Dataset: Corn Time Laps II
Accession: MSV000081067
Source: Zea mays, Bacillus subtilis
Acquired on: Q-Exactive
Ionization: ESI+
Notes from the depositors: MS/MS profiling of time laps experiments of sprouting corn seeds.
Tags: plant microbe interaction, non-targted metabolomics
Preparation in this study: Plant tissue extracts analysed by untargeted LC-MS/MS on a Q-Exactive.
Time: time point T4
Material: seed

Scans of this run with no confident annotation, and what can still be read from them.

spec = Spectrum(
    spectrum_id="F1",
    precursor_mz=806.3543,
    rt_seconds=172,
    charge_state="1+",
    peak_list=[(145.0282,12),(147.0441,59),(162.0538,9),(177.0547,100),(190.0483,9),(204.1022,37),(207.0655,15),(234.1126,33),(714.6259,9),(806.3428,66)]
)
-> Tentative composition C42H52N3O13+. A better scan would help confirm this. (p = 0.67).
Assigned peaks: 806.3428 C42H52N3O13+ (precursor); 234.1126 C13H16NO3+; 207.0655 C11H11O4+; 204.1022 C12H14NO2+; 177.0547 C10H9O3+; 147.0441 C9H7O2+; 145.0282 C9H5O2+

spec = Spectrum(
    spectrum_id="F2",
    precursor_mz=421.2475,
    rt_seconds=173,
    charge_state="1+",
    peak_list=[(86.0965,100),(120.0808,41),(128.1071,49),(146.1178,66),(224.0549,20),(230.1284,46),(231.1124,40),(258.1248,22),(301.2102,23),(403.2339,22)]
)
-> Low-mass fragments fit 146.1178 C7H16NO2+, 120.0808 C8H10N+, 86.0965 C5H12N+. Commonly read as 120.0808 (phenylalanine immonium), 86.0965 (leucine or isoleucine immonium), though other structures fit.

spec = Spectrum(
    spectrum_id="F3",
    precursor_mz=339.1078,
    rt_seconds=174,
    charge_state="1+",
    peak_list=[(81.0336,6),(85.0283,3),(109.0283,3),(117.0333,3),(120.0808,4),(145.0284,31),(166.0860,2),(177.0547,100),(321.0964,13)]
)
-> Tentatively HY-N2723, COc1cc(C=CC(=O)OCC2OC(O)C(O)C(O)C2O)ccc1O or a related isomer (C16H20O9, [M+H-H2O]+). (p = 0.51).
Assigned peaks: 321.0964 C16H17O7+ (loss of H2O); 177.0547 C10H9O3+; 145.0284 C9H5O2+; 81.0336 C5H5O+
Chance of each structure for C16H20O9 [M+H-H2O]+: HY-N2723, COc1cc(C=CC(=O)OCC2OC(O)C(O)C(O)C2O)ccc1O 0.19; Feruloyl Hexoside, COc1cc(C=CC(=O)OC2OC(CO)C(O)C(O)C2O)ccc1O 0.14; none of these 0.67

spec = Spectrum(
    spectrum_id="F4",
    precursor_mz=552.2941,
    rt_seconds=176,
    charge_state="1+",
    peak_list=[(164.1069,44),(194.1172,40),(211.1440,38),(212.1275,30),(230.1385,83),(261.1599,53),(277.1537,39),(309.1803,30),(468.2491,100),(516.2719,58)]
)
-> Tentative composition C27H42N3O9+. (p = 0.52).
Assigned peaks: 516.2719 C27H38N3O7+ (loss of 2 H2O); 468.2491 C26H34N3O5+ (loss of CH8O4); 309.1803 C16H25N2O4+; 277.1537 C15H21N2O3+; 261.1599 C15H21N2O2+; 230.1385 C11H20NO4+; 212.1275 C11H18NO3+; 211.1440 C11H19N2O2+; 194.1172 C11H16NO2+; 164.1069 C10H14NO+

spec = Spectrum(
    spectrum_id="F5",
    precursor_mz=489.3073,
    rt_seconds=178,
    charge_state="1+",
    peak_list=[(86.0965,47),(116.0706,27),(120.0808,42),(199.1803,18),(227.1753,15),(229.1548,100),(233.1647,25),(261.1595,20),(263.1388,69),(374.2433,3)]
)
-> C26H41N4O5+; most likely C26H40N4O5 as [M+H]+. No structure assigned. (p = 0.80).
Assigned peaks: 263.1388 C14H19N2O3+; 261.1595 C15H21N2O2+; 233.1647 C14H21N2O+; 229.1548 C11H21N2O3+; 227.1753 C12H23N2O2+; 199.1803 C11H23N2O+; 120.0808 C8H10N+; 116.0706 C5H10NO2+; 86.0965 C5H12N+

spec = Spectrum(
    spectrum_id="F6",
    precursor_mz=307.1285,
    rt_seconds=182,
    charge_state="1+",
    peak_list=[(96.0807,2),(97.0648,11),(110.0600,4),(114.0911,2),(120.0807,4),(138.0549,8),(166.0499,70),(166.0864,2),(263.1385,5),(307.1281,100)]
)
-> Formula candidates: C15H19N2O5+ 0.83. Top candidate: [M+H]+ of C15H18N2O5. Assuming C15H19N2O5+: fragment formulas: 263.1385 C14H19N2O3+, 166.0499 C8H8NO3+, 138.0549 C7H8NO2+, 120.0807 C8H10N+, 110.0600 C6H8NO+, 97.0648 C6H9O+.

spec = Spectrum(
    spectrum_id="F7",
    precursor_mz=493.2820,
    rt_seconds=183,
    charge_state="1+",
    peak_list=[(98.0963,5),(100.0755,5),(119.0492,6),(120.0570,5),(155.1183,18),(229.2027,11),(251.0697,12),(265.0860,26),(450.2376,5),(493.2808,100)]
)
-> Tentatively O=C1C2c3cc(ccc3OC2c2ccc(O)cc2)C2CC(O)=NCCCN1CCCCNCCCN2 or a related isomer (C28H36N4O4, [M+H]+). (p = 0.51).
Assigned peaks: 493.2808 C28H37N4O4+ (precursor); 450.2376 C26H32N3O4+ (loss of C2H5N); 265.0860 C17H13O3+; 251.0697 C16H11O3+; 229.2027 C11H25N4O+; 155.1183 C8H15N2O+; 120.0570 C8H8O+•; 119.0492 C8H7O+; 100.0755 C5H10NO+; 98.0963 C6H12N+
Chance of each structure for C28H36N4O4 [M+H]+: O=C1C2c3cc(ccc3OC2c2ccc(O)cc2)C2CC(O)=NCCCN1CCCCNCCCN2 0.35; O=C1CC2NCCCNCCCCN(CCCN1)C(=O)C=Cc1ccc(O)c(c1)Oc1ccc2cc1 0.12; O=C1CC2NCCCNCCCCN(CCCN1)C(=O)C1c3c(cccc32)OC1c1ccc(O)cc1 0.11; O=C1CC2NCCCCNCCCN(CCCN1)C(=O)C1c3cc2ccc3OC1c1ccc(O)cc1 0.06; none of these 0.36

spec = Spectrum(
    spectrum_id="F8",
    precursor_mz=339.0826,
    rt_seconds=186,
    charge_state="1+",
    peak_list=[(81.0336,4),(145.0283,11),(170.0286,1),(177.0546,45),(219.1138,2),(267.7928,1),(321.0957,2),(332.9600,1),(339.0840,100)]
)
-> Formula candidates: C12H20O9P+ 0.18.

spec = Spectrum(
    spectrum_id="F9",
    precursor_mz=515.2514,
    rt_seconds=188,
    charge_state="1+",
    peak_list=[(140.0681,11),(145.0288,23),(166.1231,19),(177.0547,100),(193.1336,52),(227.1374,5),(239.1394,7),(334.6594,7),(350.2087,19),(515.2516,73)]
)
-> Tentative composition C26H35N4O7+. (p = 0.50).
Assigned peaks: 515.2516 C26H35N4O7+ (precursor); 350.2087 C18H28N3O4+; 239.1394 C12H19N2O3+; 193.1336 C11H17N2O+; 177.0547 C10H9O3+; 166.1231 C10H16NO+; 145.0288 C9H5O2+

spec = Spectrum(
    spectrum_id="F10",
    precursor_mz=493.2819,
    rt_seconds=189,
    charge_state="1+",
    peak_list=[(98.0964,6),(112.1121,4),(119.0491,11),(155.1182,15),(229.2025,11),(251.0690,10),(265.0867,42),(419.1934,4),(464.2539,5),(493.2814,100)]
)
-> Tentatively O=C1C2c3cc(ccc3OC2c2ccc(O)cc2)C2CC(O)=NCCCN1CCCCNCCCN2 or a related isomer (C28H36N4O4, [M+H]+). (p = 0.52).
Assigned peaks: 493.2814 C28H37N4O4+ (precursor); 464.2539 C27H34N3O4+ (loss of CH3N); 265.0867 C17H13O3+; 229.2025 C11H25N4O+; 155.1182 C8H15N2O+; 119.0491 C8H7O+; 112.1121 C7H14N+; 98.0964 C6H12N+
Chance of each structure for C28H36N4O4 [M+H]+: O=C1C2c3cc(ccc3OC2c2ccc(O)cc2)C2CC(O)=NCCCN1CCCCNCCCN2 0.35; O=C1CC2NCCCNCCCCN(CCCN1)C(=O)C=Cc1ccc(O)c(c1)Oc1ccc2cc1 0.12; O=C1CC2NCCCNCCCCN(CCCN1)C(=O)C1c3c(cccc32)OC1c1ccc(O)cc1 0.11; O=C1CC2NCCCCNCCCN(CCCN1)C(=O)C1c3cc2ccc3OC1c1ccc(O)cc1 0.06; none of these 0.36

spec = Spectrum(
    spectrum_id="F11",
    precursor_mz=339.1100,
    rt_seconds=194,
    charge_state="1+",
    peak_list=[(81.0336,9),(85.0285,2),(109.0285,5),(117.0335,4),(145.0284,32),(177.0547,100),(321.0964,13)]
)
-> Tentatively HY-N2723, COc1cc(C=CC(=O)OCC2OC(O)C(O)C(O)C2O)ccc1O or a related isomer (C16H20O9, [M+H-H2O]+). (p = 0.51).
Assigned peaks: 321.0964 C16H17O7+ (loss of H2O); 177.0547 C10H9O3+; 145.0284 C9H5O2+; 117.0335 C8H5O+; 109.0285 C6H5O2+; 81.0336 C5H5O+
Chance of each structure for C16H20O9 [M+H-H2O]+: HY-N2723, COc1cc(C=CC(=O)OCC2OC(O)C(O)C(O)C2O)ccc1O 0.19; Feruloyl Hexoside, COc1cc(C=CC(=O)OC2OC(CO)C(O)C(O)C2O)ccc1O 0.14; none of these 0.67

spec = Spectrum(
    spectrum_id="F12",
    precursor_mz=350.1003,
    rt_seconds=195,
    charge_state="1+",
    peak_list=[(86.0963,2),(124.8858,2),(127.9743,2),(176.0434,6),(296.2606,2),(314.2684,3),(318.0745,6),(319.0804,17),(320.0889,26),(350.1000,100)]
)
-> Neutral losses: CH2O to 320.0889, CH4O to 318.0745. Low-mass fragments fit 86.0963 C5H12N+. Formula candidates: C18H17NNaO5+ 0.14.

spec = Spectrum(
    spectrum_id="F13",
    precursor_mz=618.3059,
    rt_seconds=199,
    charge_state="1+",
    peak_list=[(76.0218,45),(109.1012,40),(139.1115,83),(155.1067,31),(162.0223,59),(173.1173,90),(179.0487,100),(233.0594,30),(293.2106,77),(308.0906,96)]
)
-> C28H48N3O10S+; most likely C28H47N3O10S as [M+H]+. No structure assigned. Class: Carboxylic acids and derivatives. (p = 0.71).
Assigned peaks: 293.2106 C18H29O3+; 173.1173 C9H17O3+; 162.0223 C5H8NO3S+; 155.1067 C9H15O2+; 139.1115 C9H15O+; 109.1012 C8H13+; 76.0218 C2H6NS+

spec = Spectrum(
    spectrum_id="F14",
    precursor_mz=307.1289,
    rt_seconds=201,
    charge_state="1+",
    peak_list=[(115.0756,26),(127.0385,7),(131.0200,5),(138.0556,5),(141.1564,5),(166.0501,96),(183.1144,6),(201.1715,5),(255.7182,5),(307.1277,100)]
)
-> Tentative composition C15H19N2O5+. Another ion of the same compound would help confirm this. (p = 0.69).
Assigned peaks: 307.1277 C15H19N2O5+ (precursor); 166.0501 C8H8NO3+; 138.0556 C7H8NO2+; 127.0385 C6H7O3+; 115.0756 C6H11O2+

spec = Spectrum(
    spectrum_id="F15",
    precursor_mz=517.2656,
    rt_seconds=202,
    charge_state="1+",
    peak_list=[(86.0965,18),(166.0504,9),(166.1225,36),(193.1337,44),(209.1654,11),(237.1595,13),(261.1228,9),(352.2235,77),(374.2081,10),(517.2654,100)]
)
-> Low-mass fragments fit 86.0965 C5H12N+. Commonly read as 86.0965 (leucine or isoleucine immonium), though other structures fit.

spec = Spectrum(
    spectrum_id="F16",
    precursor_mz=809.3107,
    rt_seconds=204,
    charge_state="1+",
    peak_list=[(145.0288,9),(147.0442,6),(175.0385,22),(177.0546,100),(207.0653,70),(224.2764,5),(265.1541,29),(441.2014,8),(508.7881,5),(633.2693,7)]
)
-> Tentative composition C41H49N2O15+. (p = 0.85).
Assigned peaks: 441.2014 C24H29N2O6+; 265.1541 C14H21N2O3+; 207.0653 C11H11O4+; 177.0546 C10H9O3+; 175.0385 C10H7O3+; 147.0442 C9H7O2+; 145.0288 C9H5O2+

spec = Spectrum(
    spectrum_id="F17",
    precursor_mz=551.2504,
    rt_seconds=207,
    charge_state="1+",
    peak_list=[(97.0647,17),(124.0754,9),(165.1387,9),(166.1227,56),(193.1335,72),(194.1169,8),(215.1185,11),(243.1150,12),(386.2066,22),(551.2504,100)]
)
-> Tentative composition C29H35N4O7+. (p = 0.51).
Assigned peaks: 551.2504 C29H35N4O7+ (precursor); 386.2066 C21H28N3O4+; 215.1185 C13H15N2O+; 194.1169 C11H16NO2+; 193.1335 C11H17N2O+; 166.1227 C10H16NO+; 165.1387 C10H17N2+; 124.0754 C7H10NO+; 97.0647 C6H9O+

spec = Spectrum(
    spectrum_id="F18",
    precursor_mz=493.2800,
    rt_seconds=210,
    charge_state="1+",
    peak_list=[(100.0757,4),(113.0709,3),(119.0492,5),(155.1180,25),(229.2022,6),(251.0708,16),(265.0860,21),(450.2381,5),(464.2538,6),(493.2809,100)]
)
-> Tentatively O=C1C2c3cc(ccc3OC2c2ccc(O)cc2)C2CC(O)=NCCCN1CCCCNCCCN2 or a related isomer (C28H36N4O4, [M+H]+). (p = 0.52).
Assigned peaks: 493.2809 C28H37N4O4+ (precursor); 464.2538 C27H34N3O4+ (loss of CH3N); 450.2381 C26H32N3O4+ (loss of C2H5N); 265.0860 C17H13O3+; 251.0708 C16H11O3+; 229.2022 C11H25N4O+; 155.1180 C8H15N2O+; 119.0492 C8H7O+; 113.0709 C5H9N2O+; 100.0757 C5H10NO+
Chance of each structure for C28H36N4O4 [M+H]+: O=C1C2c3cc(ccc3OC2c2ccc(O)cc2)C2CC(O)=NCCCN1CCCCNCCCN2 0.35; O=C1CC2NCCCNCCCCN(CCCN1)C(=O)C=Cc1ccc(O)c(c1)Oc1ccc2cc1 0.12; O=C1CC2NCCCNCCCCN(CCCN1)C(=O)C1c3c(cccc32)OC1c1ccc(O)cc1 0.11; O=C1CC2NCCCCNCCCN(CCCN1)C(=O)C1c3cc2ccc3OC1c1ccc(O)cc1 0.06; none of these 0.36

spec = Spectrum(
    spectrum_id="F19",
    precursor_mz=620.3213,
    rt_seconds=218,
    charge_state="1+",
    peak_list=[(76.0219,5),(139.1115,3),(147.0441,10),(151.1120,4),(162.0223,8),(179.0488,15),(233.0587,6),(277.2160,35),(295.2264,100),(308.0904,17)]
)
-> Tentative composition C28H50N3O10S+. (p = 0.88).
Assigned peaks: 295.2264 C18H31O3+; 277.2160 C18H29O2+; 162.0223 C5H8NO3S+; 151.1120 C10H15O+; 147.0441 C9H7O2+; 76.0219 C2H6NS+

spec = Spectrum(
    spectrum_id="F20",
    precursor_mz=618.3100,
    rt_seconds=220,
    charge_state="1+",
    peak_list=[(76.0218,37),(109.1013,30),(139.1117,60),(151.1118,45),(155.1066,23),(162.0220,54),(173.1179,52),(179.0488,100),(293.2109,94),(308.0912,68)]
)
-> C28H48N3O10S+; most likely C28H47N3O10S as [M+H]+. No structure assigned. Class: Carboxylic acids and derivatives. (p = 0.71).
Assigned peaks: 293.2109 C18H29O3+; 173.1179 C9H17O3+; 162.0220 C5H8NO3S+; 155.1066 C9H15O2+; 151.1118 C10H15O+; 139.1117 C9H15O+; 109.1013 C8H13+; 76.0218 C2H6NS+

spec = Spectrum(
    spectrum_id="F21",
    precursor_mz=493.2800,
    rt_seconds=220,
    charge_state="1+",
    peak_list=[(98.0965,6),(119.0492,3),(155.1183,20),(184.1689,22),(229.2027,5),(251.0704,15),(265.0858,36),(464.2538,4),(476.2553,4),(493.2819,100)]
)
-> Tentatively O=C1C2c3cc(ccc3OC2c2ccc(O)cc2)C2CC(O)=NCCCN1CCCCNCCCN2 or a related isomer (C28H36N4O4, [M+H]+). (p = 0.51).
Assigned peaks: 493.2819 C28H37N4O4+ (precursor); 476.2553 C28H34N3O4+ (loss of NH3); 464.2538 C27H34N3O4+ (loss of CH3N); 265.0858 C17H13O3+; 251.0704 C16H11O3+; 229.2027 C11H25N4O+; 184.1689 C11H22NO+; 155.1183 C8H15N2O+; 119.0492 C8H7O+; 98.0965 C6H12N+
Chance of each structure for C28H36N4O4 [M+H]+: O=C1C2c3cc(ccc3OC2c2ccc(O)cc2)C2CC(O)=NCCCN1CCCCNCCCN2 0.35; O=C1CC2NCCCNCCCCN(CCCN1)C(=O)C=Cc1ccc(O)c(c1)Oc1ccc2cc1 0.12; O=C1CC2NCCCNCCCCN(CCCN1)C(=O)C1c3c(cccc32)OC1c1ccc(O)cc1 0.11; O=C1CC2NCCCCNCCCN(CCCN1)C(=O)C1c3cc2ccc3OC1c1ccc(O)cc1 0.06; none of these 0.36

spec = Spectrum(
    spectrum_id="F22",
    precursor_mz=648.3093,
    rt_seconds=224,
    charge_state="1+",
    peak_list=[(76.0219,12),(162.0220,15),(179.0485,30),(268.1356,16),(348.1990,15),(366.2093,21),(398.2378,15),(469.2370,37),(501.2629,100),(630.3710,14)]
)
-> Not annotated.

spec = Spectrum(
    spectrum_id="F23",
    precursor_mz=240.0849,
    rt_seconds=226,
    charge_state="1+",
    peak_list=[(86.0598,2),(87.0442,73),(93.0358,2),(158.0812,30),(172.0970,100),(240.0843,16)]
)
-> C9H15NNaO5+; most likely C9H15NO5 as [M+Na]+. No structure assigned. Another ion of the same compound would help confirm this. (p = 0.86).
Assigned peaks: 240.0843 C9H15NNaO5+ (precursor); 172.0970 C8H14NO3+ (loss of CHNaO2); 158.0812 C7H12NO3+ (loss of C2H3NaO2); 87.0442 C4H7O2+

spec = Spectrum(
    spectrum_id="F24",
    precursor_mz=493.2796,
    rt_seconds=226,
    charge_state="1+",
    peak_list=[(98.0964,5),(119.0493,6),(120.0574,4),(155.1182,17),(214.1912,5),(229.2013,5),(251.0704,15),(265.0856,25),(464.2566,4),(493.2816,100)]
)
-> Tentatively O=C1C2c3cc(ccc3OC2c2ccc(O)cc2)C2CC(O)=NCCCN1CCCCNCCCN2 or a related isomer (C28H36N4O4, [M+H]+). (p = 0.51).
Assigned peaks: 493.2816 C28H37N4O4+ (precursor); 464.2566 C27H34N3O4+ (loss of CH3N); 265.0856 C17H13O3+; 251.0704 C16H11O3+; 229.2013 C11H25N4O+; 214.1912 C11H24N3O+; 155.1182 C8H15N2O+; 120.0574 C8H8O+•; 119.0493 C8H7O+; 98.0964 C6H12N+
Chance of each structure for C28H36N4O4 [M+H]+: O=C1C2c3cc(ccc3OC2c2ccc(O)cc2)C2CC(O)=NCCCN1CCCCNCCCN2 0.35; O=C1CC2NCCCNCCCCN(CCCN1)C(=O)C=Cc1ccc(O)c(c1)Oc1ccc2cc1 0.12; O=C1CC2NCCCNCCCCN(CCCN1)C(=O)C1c3c(cccc32)OC1c1ccc(O)cc1 0.11; O=C1CC2NCCCCNCCCN(CCCN1)C(=O)C1c3cc2ccc3OC1c1ccc(O)cc1 0.06; none of these 0.36

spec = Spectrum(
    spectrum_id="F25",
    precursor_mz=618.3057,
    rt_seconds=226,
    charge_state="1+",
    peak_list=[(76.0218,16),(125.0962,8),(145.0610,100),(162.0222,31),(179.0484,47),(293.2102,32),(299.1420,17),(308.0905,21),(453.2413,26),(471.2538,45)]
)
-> Tentative composition C28H48N3O10S+. (p = 0.56).
Assigned peaks: 471.2538 C23H39N2O6S+; 293.2102 C18H29O3+; 162.0222 C5H8NO3S+; 145.0610 C5H9N2O3+; 125.0962 C8H13O+; 76.0218 C2H6NS+

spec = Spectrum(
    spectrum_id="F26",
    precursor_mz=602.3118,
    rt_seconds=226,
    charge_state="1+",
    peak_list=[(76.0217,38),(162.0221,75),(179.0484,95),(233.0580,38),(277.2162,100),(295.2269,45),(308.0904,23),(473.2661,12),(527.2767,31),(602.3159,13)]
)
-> C28H48N3O9S+; most likely C28H47N3O9S as [M+H]+. No structure assigned. (p = 0.73).
Assigned peaks: 602.3159 C28H48N3O9S+ (precursor); 527.2767 C26H43N2O7S+ (loss of C2H5NO2); 295.2269 C18H31O3+; 277.2162 C18H29O2+; 233.0580 C8H13N2O4S+; 162.0221 C5H8NO3S+; 76.0217 C2H6NS+
Chance of each structure for C28H47N3O9S [M+H]+: CCCCCC(=O)CC(C=CCCCCCCCC(=O)O)SCC(NC(=O)CCC(N)C(=O)O)C(=O)NCC(=O)O (in silico) 0.06; CCCCCC=CC(CC(=O)CCCCCCCC(=O)O)SCC(NC(=O)CCC(N)C(=O)O)C(=O)NCC(=O)O (in silico) 0.06; none of these 0.88

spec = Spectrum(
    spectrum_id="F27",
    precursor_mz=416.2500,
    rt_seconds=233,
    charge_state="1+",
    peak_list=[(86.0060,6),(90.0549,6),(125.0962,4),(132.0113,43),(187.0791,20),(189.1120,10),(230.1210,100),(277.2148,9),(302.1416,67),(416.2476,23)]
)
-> Tentative composition C18H34N5O6+. This spectrum alone may not be enough to confirm it.

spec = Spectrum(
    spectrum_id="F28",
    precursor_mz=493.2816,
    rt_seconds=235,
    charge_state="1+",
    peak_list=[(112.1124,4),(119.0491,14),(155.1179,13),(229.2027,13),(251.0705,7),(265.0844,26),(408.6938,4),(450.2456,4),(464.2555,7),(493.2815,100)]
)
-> Tentatively O=C1C2c3cc(ccc3OC2c2ccc(O)cc2)C2CC(O)=NCCCN1CCCCNCCCN2 or a related isomer (C28H36N4O4, [M+H]+). (p = 0.51).
Assigned peaks: 493.2815 C28H37N4O4+ (precursor); 464.2555 C27H34N3O4+ (loss of CH3N); 251.0705 C16H11O3+; 229.2027 C11H25N4O+; 155.1179 C8H15N2O+; 119.0491 C8H7O+; 112.1124 C7H14N+
Chance of each structure for C28H36N4O4 [M+H]+: O=C1C2c3cc(ccc3OC2c2ccc(O)cc2)C2CC(O)=NCCCN1CCCCNCCCN2 0.35; O=C1CC2NCCCNCCCCN(CCCN1)C(=O)C=Cc1ccc(O)c(c1)Oc1ccc2cc1 0.12; O=C1CC2NCCCNCCCCN(CCCN1)C(=O)C1c3c(cccc32)OC1c1ccc(O)cc1 0.11; O=C1CC2NCCCCNCCCN(CCCN1)C(=O)C1c3cc2ccc3OC1c1ccc(O)cc1 0.06; none of these 0.36

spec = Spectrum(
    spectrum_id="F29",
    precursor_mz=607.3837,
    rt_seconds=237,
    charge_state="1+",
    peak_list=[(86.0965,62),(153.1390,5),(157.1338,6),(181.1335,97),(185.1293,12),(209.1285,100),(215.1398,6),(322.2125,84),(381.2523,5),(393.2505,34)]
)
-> Tentative composition C30H51N6O7+. (p = 0.68).
Assigned peaks: 393.2505 C20H33N4O4+; 322.2125 C17H28N3O3+; 215.1398 C10H19N2O3+; 209.1285 C11H17N2O2+; 185.1293 C9H17N2O2+; 181.1335 C10H17N2O+; 157.1338 C8H17N2O+; 153.1390 C9H17N2+; 86.0965 C5H12N+
Chance of each structure for C30H50N6O7 [M+H]+: fusahexin, CC(C)CC1NC(=O)C(C)NC(=O)C(CC(C)C)NC(=O)C(CC(C)C)NC(=O)C2CCC3OC(C)C(NC1=O)C(=O)N32 0.10; CCC(C)C1NC(=O)C2CC=CN2C(=O)C(C(C)O)NC(=O)C(CC(C)C)NC(=O)C(C)NC(=O)C(CC(C)C)NC1=O (in silico) 0.07; none of these 0.83

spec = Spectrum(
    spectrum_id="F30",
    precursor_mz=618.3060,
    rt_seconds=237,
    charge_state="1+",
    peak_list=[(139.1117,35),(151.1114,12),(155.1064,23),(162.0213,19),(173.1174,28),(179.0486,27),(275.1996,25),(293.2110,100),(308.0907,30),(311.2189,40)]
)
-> Tentative composition C28H48N3O10S+. (p = 0.76).
Assigned peaks: 311.2189 C13H31N2O6+; 293.2110 C18H29O3+; 275.1996 C18H27O2+; 173.1174 C9H17O3+; 155.1064 C9H15O2+; 151.1114 C10H15O+; 139.1117 C9H15O+
